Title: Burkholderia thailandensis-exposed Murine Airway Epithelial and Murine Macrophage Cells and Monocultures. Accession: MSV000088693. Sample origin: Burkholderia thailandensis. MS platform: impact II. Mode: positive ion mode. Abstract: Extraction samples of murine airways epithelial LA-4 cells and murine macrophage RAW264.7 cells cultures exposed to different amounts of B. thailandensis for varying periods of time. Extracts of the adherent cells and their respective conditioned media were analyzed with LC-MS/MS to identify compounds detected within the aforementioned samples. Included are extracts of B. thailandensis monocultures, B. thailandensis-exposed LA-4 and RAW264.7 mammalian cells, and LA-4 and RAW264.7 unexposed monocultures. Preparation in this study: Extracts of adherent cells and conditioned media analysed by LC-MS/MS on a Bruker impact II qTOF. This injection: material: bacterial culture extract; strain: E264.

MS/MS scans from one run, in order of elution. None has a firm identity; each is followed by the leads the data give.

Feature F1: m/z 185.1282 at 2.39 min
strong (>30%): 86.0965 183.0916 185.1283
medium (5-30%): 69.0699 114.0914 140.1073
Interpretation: Likely formula C9H16N2O2 ([M+H]+, ion C9H17N2O2+). Likely class: Carboxylic acids and derivatives.
Ranked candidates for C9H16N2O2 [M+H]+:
- 3-methyl-6-(2-methylpropyl)piperazine-2,5-dione, CC(C)CC1NC(=O)C(C)NC1=O (0.12)
- 3-butyl-6-methylpiperazine-2,5-dione, CCCCC1NC(=O)C(C)NC1=O (0.04)
- none of these (0.84)
Annotated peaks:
- m/z 69.0699 C5H9+ (C4H8N2O2 lost)
- m/z 86.0965 C5H12N+ (C4H5NO2 lost)
- m/z 114.0914 C6H12NO+ (C3H5NO lost)
- m/z 140.1073 C8H14NO+ (CH3NO lost)
- m/z 185.1283 C9H17N2O2+ precursor

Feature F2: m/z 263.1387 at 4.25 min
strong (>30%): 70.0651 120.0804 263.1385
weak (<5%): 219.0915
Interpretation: Likely formula C14H18N2O3 ([M+H]+, ion C14H19N2O3+). Likely class: Carboxylic acids and derivatives.
Ranked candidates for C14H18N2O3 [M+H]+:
- Prolylyphenylalanine, O=C(O)C(Cc1ccccc1)NC(=O)C1CCCN1 (0.24)
- none of these (0.76)
Annotated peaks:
- m/z 70.0651 C4H8N+ (C10H11NO3 lost)
- m/z 120.0804 C8H10N+ (C6H9NO3 lost)
- m/z 263.1385 C14H19N2O3+ precursor

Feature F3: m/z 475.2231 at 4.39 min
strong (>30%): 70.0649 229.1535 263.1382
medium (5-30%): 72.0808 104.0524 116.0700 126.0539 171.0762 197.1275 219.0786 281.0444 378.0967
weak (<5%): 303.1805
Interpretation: Likely formula C20H34N4O7S ([M+H]+, ion C20H35N4O7S+).
Annotated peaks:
- m/z 70.0649 C4H8N+
- m/z 72.0808 C4H10N+
- m/z 104.0524 C4H10NS+
- m/z 116.0700 C5H10NO2+
- m/z 171.0762 C7H11N2O3+
- m/z 197.1275 C10H17N2O2+
- m/z 263.1382 C14H19N2O3+
- m/z 281.0444 C8H13N2O7S+ (C12H22N2 lost)
- m/z 303.1805 C15H27O6+ (C5H8N4OS lost)

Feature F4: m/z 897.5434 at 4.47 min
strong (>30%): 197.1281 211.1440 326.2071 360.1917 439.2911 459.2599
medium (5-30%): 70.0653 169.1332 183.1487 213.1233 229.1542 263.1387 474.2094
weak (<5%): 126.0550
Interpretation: Small ions: 169.1332 C9H17N2O+, 70.0653 C4H8N+.

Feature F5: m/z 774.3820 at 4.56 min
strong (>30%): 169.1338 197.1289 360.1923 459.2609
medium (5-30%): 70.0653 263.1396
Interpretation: Small ions: 169.1338 C9H17N2O+, 70.0653 C4H8N+. Often a marker: 70.0653 (proline immonium); isomers are possible.

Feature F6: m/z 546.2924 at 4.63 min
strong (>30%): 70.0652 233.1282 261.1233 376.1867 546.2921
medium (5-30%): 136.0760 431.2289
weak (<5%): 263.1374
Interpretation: [M+H]+ of C27H39N5O7; a weak lead is CC(N)C(=O)NC(C(=O)N1CCCC1C(=O)NC(Cc1ccc(O)cc1)C(=O)N1CCCC1C(=O)O)C(C)C or something close to it. Likely class: Polypeptides.
Ranked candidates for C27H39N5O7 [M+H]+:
- CC(N)C(=O)NC(C(=O)N1CCCC1C(=O)NC(Cc1ccc(O)cc1)C(=O)N1CCCC1C(=O)O)C(C)C (0.54)
- none of these (0.46)
Annotated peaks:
- m/z 70.0652 C4H8N+
- m/z 136.0760 C8H10NO+
- m/z 233.1282 C13H17N2O2+
- m/z 261.1233 C14H17N2O3+
- m/z 376.1867 C19H26N3O5+ (C8H14N2O2 lost)
- m/z 431.2289 C22H31N4O5+ (C5H9NO2 lost)
- m/z 546.2921 C27H40N5O7+ precursor

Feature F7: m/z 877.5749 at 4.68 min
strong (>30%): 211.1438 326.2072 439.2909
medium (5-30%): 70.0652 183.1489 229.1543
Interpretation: Best ion formula, uncertain: C44H77N8O10+.
Annotated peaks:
- m/z 70.0652 C4H8N+
- m/z 183.1489 C10H19N2O+
- m/z 211.1438 C11H19N2O2+
- m/z 229.1543 C11H21N2O3+
- m/z 326.2072 C16H28N3O4+

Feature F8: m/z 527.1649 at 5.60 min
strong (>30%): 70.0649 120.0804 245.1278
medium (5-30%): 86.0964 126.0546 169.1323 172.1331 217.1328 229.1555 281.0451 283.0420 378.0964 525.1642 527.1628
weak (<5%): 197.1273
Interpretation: Small ions: 172.1331 C9H18NO2+, 126.0546 C6H8NO2+, 120.0804 C8H10N+, 86.0964 C5H12N+, 70.0649 C4H8N+. Often a marker: 120.0804 (phenylalanine immonium), 70.0649 (proline immonium); isomers are possible.
